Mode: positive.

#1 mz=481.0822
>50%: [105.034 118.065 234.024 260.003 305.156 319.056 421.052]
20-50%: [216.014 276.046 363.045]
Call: Small ions: 118.065 C8H8N+. Formula: undetermined. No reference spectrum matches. Observed at 1.4 min.

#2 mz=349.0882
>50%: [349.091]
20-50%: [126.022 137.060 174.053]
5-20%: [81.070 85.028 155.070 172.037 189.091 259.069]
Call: Small ions: 85.028 C4H5O2+, 81.070 C6H9+. Candidate ion formulas, none certain: C13H21N2O5S2+ (91% of fragment height). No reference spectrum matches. Observed at 1.3 min.

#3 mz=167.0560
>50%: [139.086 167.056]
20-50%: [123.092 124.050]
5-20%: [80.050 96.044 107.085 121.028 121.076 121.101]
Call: Likely formula C6H6N4O2 ([M+H]+, ion C6H7N4O2+). Observed at 1.6 min.

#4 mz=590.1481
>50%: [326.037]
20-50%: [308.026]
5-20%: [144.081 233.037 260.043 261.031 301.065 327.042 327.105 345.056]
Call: Small ions: 144.081 C10H10N+. Formula: undetermined. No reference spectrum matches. Observed at 1.5 min.

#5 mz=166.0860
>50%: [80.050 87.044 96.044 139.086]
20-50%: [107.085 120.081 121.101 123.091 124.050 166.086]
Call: Ion formula C9H12NO2+; adduct and structure open. Observed at 1.6 min.
Peak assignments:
- 166.086 C9H12NO2+ precursor
- 120.081 C8H10N+
- 107.085 C8H11+
- 96.044 C5H6NO+
- 87.044 C4H7O2+
- 80.050 C5H6N+

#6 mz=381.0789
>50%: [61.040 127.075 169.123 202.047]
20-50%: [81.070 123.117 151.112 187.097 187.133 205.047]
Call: Precursor loses C6H8O6 to 205.047. Small ions: 169.123 C10H17O2+, 151.112 C10H15O+, 127.075 C7H11O2+, 123.117 C9H15+, 81.070 C6H9+. Formula: undetermined. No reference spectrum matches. Observed at 1.2 min.

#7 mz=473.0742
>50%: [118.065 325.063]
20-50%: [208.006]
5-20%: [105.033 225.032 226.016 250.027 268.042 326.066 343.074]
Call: Small ions: 118.065 C8H8N+. Formula: undetermined. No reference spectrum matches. Observed at 1.3 min.

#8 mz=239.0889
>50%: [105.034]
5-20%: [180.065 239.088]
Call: Likely formula C10H16O5 ([M+Na]+, ion C10H16NaO5+). Another ion of the same compound would help confirm this. Observed at 1.3 min.
Peak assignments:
- 239.088 C10H16NaO5+ precursor
- 105.034 C7H5O+

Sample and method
Organism or sample type: Homo sapiens
Acquired on: Q Exactive
Method: C18 RP-UHPLC, positive mode, Q Exactive
Material: urine
Dataset: IIN - Seed Urine Data
